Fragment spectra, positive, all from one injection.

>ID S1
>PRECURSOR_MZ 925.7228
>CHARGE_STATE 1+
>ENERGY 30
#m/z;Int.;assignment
67.0538;16;C5H7+
92.0104;24;
93.0689;15;C7H9+
95.0851;23;C7H11+
265.7138;16;
275.9824;15;
370.2971;19;
925.7234;100;C59H98NaO6+ precursor
Ion formula probably C59H98NaO6+. Elutes at 1460 s.

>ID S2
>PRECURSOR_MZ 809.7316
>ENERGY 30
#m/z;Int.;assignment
57.0700;40;C4H9+
67.0542;44;C5H7+
69.0698;51;C5H9+
71.0856;42;C5H11+
81.0697;63;C6H9+
82.0732;30;
83.0853;55;C6H11+
85.1011;29;C6H13+
95.0854;62;C7H11+
96.0887;25;
97.1010;36;C7H13+
109.1011;44;C8H13+
121.1009;28;C9H13+
122.1042;25;
135.1168;27;C10H15+
535.4651;36;C29H63N2O6+
536.4731;73;
537.4772;100;
538.4819;78;C33H64NO4+
548.4731;21;
549.4790;42;
550.4799;34;C34H64NO4+
Ion formula C49H97N2O6+; adduct and structure open. This ion alone may not settle the call. Confidence 0.97. Elutes at 1468 s.

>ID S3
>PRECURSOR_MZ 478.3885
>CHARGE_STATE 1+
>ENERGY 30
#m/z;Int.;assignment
88.1119;100;C5H14N+
Ion formula probably C29H52NO4+. Likely class: Steroids and steroid derivatives. This scan alone may not settle the call. Confidence 0.88. Elutes at 1463 s.

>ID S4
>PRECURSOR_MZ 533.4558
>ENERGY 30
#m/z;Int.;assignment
55.0543;36;C4H7+
57.0699;20;C4H9+
67.0543;68;C5H7+
69.0696;90;C5H9+
79.0540;17;C6H7+
81.0696;100;C6H9+
83.0853;80;C6H11+
93.0697;42;C7H9+
95.0854;88;C7H11+
97.1007;55;C7H13+
107.0852;35;C8H11+
109.1009;68;C8H13+
111.0801;15;C7H11O+
111.1167;18;C8H15+
121.1007;72;C9H13+
123.1166;42;C9H15+
135.1162;69;C10H15+
137.1322;13;C10H17+
149.1320;27;C11H17+
223.2055;12;C15H27O+
237.2203;11;C16H29O+
533.4560;86;C34H61O4+ precursor
Ion formula probably C34H61O4+. Confidence 0.74. Elutes at 1468 s.

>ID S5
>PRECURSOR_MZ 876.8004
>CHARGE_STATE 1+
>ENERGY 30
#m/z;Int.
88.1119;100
Ion formula probably C55H106NO6+. Confidence 0.84. Elutes at 1463 s.

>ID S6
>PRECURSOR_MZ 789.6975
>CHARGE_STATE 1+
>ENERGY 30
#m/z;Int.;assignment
55.0543;18;C4H7+
57.0699;56;C4H9+
67.0542;48;C5H7+
69.0696;53;C5H9+
71.0853;45;C5H11+
81.0697;82;C6H9+
83.0853;55;C6H11+
85.1010;27;C6H13+
92.0075;77;
92.0140;30;
93.0697;20;C7H9+
95.0853;86;C7H11+
97.1008;30;C7H13+
107.0857;17;C8H11+
109.1008;58;C8H13+
111.1168;17;C8H15+
121.1008;41;C9H13+
123.1170;38;C9H15+
135.1169;49;C10H15+
149.1321;17;C11H17+
535.4709;100;C34H63O4+
547.4681;46;
Ion formula probably C50H93O6+. Elutes at 1466 s.

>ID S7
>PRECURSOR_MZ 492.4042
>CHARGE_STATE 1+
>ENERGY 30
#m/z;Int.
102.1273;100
Ion formula probably C30H54NO4+. Confidence 0.81. Elutes at 1457 s.

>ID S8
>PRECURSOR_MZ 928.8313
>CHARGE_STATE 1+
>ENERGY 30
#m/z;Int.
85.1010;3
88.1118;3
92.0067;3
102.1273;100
Ion formula probably C59H110NO6+. Confidence 0.60. Elutes at 1451 s.

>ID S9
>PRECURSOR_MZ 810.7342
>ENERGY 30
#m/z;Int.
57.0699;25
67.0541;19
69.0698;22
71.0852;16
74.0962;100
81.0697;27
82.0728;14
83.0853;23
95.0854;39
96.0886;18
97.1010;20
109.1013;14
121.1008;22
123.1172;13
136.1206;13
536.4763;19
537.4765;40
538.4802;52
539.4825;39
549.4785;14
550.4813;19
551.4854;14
By mass alone: 121.1008 C9H13+, 109.1013 C8H13+, 97.1010 C7H13+, 95.0854 C7H11+, 83.0853 C6H11+, 81.0697 C6H9+, 74.0962 C4H12N+, 71.0852 C5H11+, 69.0698 C5H9+, 67.0541 C5H7+, 57.0699 C4H9+. Elutes at 1468 s.

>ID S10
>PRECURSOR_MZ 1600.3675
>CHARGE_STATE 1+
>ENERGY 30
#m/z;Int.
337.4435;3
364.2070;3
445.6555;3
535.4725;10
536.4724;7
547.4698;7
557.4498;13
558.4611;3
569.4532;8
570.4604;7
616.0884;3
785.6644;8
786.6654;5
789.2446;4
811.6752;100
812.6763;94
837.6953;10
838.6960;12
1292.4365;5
Ion formula C100H184NaO12+; adduct and structure open. This ion alone may not settle the call. Some main peaks are unassigned, so the spectrum may be mixed. Elutes at 1466 s.

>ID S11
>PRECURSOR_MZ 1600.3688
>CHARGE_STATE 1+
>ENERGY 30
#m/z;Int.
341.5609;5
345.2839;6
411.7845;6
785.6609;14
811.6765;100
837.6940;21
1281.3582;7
Ion formula C100H184NaO12+; adduct and structure open. This ion alone may not settle the call. Some main peaks are unassigned, so the spectrum may be mixed. Elutes at 1459 s.

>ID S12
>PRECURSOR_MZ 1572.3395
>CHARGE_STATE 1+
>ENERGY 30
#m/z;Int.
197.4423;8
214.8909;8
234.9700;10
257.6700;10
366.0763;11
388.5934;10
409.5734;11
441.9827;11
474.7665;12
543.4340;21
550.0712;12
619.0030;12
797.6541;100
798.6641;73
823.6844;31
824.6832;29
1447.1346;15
Ion formula probably C98H180NaO12+. This ion alone may not settle the call. Some main peaks are unassigned, so the spectrum may be mixed. Elutes at 1453 s.

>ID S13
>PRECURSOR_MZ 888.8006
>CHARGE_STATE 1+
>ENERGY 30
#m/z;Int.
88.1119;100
Ion formula probably C56H106NO6+. Confidence 0.83. Elutes at 1454 s.

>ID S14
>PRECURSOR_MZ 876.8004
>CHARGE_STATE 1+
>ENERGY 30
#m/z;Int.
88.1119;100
Ion formula probably C55H106NO6+. Confidence 0.86. Elutes at 1470 s.

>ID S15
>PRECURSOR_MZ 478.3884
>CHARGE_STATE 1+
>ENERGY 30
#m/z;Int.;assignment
88.1118;100;C5H14N+
Ion formula C29H52NO4+; adduct and structure open. Likely class: Steroids and steroid derivatives. This scan alone may not settle the call. Confidence 0.91. Elutes at 1456 s.

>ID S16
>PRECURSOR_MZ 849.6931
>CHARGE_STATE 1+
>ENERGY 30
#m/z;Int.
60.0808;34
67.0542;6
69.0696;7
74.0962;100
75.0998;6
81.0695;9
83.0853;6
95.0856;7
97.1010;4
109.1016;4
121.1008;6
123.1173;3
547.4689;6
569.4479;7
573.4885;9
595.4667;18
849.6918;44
Ion formula C53H94NaO6+; adduct and structure open. Some main peaks are unassigned, so the spectrum may be mixed. Elutes at 1455 s.

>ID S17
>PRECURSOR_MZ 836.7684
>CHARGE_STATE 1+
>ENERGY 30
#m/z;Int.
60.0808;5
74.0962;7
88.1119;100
Ion formula probably C52H102NO6+. Likely class: Glycerolipids. Confidence 0.83. Elutes at 1452 s.

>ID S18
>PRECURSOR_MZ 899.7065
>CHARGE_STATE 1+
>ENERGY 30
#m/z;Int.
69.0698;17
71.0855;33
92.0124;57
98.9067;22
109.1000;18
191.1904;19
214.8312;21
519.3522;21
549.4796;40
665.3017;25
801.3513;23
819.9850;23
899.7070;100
Ion formula C57H96NaO6+; adduct and structure open. This scan alone may not settle the call. Some main peaks are unassigned, so the spectrum may be mixed. Elutes at 1460 s.

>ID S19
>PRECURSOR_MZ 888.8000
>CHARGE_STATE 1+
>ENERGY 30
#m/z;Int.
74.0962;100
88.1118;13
Ion formula probably C56H106NO6+. Confidence 0.78. Elutes at 1463 s.

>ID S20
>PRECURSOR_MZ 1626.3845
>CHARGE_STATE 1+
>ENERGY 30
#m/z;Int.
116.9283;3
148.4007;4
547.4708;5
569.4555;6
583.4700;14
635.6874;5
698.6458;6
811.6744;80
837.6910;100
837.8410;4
Ion formula probably C104H185O12+. This ion alone may not settle the call. Some main peaks are unassigned, so the spectrum may be mixed. Elutes at 1462 s.

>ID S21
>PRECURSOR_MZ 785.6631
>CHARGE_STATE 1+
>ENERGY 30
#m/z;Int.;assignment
57.0700;17;C4H9+
67.0542;8;C5H7+
69.0700;11;C5H9+
71.0855;14;C5H11+
81.0698;14;C6H9+
83.0853;9;C6H11+
85.1009;7;C6H13+
92.0067;6;
95.0852;21;C7H11+
97.1012;11;C7H13+
109.1011;9;C8H13+
123.1172;8;C9H15+
135.1168;5;C10H15+
507.4430;7;
509.4541;12;
521.4522;13;C31H62NaO4+
529.4241;10;
531.4402;9;C34H59O4+
535.4725;9;C34H63O4+
543.4384;14;C33H60NaO4+
557.4545;15;C34H62NaO4+
785.6620;100;C48H90NaO6+ precursor
C48H90NaO6+; most likely C48H90O6 as [M+Na]+. No structure assigned. Likely class: Glycerolipids. Confidence 0.97. Elutes at 1469 s.

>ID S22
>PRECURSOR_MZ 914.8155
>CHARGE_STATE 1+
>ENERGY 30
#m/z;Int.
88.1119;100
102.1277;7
Ion formula probably C58H108NO6+. Confidence 0.84. Elutes at 1450 s.

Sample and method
Sample origin: Mus musculus
Instrument: Thermo Q Exactive Orbitrap
Preparation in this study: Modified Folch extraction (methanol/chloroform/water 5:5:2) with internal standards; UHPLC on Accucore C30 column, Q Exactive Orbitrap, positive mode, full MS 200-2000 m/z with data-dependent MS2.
Sample metadata: genotype: wild type; strain: 3T3-L1; time: 96 h; material: differentiated adipocytes (cultured cells); dose: 100 uM; treatment: branched-chain fatty acid mix (iso-FA 16:0, iso-FA 17:0, anteiso-FA 17:0)
Dataset: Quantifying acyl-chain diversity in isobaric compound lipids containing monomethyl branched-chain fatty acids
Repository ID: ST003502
